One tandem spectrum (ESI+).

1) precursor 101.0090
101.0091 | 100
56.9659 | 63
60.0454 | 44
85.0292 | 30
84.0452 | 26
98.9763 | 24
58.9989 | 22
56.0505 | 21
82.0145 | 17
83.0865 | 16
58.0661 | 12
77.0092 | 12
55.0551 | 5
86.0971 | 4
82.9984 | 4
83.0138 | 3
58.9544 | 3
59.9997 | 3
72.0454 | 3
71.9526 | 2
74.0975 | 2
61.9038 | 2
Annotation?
Neutral losses: C2H2O to 58.9989. Retention time: 83 s.

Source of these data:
Sample origin: Homo sapiens
Mass spectrometer: Q Exactive
Run details: material: cultured cells
Data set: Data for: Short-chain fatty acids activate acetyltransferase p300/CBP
